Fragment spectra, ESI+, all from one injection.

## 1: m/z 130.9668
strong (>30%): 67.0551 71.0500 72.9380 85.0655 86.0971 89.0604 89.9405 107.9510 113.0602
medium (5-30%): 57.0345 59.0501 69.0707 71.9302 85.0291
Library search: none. No formula scored well. tR 6.2 min.

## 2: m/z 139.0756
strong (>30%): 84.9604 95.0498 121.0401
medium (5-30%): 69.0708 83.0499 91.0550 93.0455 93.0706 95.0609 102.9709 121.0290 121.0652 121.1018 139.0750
Ion C8H11O2+, likely [M+H]+ of C8H10O2; structure open. tR 6.2 min.

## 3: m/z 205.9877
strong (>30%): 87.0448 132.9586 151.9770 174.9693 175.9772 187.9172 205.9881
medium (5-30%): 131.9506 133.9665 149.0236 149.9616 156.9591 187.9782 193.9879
Likely inorganic or metal-containing ion. tR 6.2 min.

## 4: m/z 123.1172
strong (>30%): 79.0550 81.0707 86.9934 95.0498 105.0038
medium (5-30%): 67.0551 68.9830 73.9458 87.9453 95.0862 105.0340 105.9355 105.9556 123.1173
Best ion formula, uncertain: C9H15+. The call may need more than this one scan. tR 6.2 min.

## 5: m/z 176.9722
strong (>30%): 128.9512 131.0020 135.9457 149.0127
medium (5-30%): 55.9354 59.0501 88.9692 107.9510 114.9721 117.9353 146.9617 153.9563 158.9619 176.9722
Likely inorganic or metal-containing ion. tR 6.2 min.

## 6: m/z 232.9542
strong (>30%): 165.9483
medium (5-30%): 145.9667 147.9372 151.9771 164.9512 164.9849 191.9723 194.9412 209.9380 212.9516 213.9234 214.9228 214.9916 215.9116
Likely inorganic or metal-containing ion. tR 6.2 min.

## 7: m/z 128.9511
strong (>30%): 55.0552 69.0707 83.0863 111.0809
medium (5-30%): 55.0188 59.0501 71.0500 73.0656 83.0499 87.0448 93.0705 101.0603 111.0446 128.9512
Best ion formula, uncertain: C2H3Cl2O2+. The call may need more than this one scan. Much of the strong signal is not assigned to this ion. tR 6.2 min.

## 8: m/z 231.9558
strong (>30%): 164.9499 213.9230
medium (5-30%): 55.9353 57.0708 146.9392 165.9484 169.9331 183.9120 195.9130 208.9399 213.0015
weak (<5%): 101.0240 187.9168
Likely inorganic or metal-containing ion. tR 6.2 min.

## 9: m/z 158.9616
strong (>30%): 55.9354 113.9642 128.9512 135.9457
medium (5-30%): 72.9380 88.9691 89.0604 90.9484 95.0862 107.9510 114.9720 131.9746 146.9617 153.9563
Likely inorganic or metal-containing ion. tR 6.2 min.

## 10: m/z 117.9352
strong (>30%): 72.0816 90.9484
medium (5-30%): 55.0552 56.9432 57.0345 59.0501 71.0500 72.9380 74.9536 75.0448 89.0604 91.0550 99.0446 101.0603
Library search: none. No formula scored well. tR 6.2 min.

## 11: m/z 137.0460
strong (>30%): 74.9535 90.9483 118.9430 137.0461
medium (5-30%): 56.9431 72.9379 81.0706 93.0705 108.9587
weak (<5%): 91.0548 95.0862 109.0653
Best ion formula, uncertain: C5H5N4O+. Much of the strong signal is not assigned to this ion. tR 6.2 min.

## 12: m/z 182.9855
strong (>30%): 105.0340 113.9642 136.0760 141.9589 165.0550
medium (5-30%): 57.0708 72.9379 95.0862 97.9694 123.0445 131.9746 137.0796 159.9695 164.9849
Reads as iron adduct ion (FeC5H7N2O2+). tR 6.2 min.

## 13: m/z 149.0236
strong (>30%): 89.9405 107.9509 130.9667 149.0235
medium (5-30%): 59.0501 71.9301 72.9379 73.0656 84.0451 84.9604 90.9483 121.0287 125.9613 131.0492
Likely inorganic or metal-containing ion. This scan alone may not settle the call. tR 6.2 min.

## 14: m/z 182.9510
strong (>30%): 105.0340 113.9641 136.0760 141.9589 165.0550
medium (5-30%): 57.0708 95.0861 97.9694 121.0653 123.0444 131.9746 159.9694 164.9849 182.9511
Reads as iron adduct ion (FeC3H8O3Cl+). This scan alone may not settle the call. tR 6.2 min.

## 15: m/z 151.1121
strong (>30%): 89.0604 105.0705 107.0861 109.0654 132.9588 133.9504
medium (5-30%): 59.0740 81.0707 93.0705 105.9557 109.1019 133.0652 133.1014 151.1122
Ion formula C10H15O+; adduct and structure open. tR 6.2 min.

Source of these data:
Sample origin: Mus musculus
Instrument: Q-Exactive
Study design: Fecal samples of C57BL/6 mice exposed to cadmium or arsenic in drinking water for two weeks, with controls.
Strain: C57BL/6
Medium: drinking water
Time: 2 weeks exposure
Method: nanoLC Q-Exactive positive DDA
Material: feces
Study: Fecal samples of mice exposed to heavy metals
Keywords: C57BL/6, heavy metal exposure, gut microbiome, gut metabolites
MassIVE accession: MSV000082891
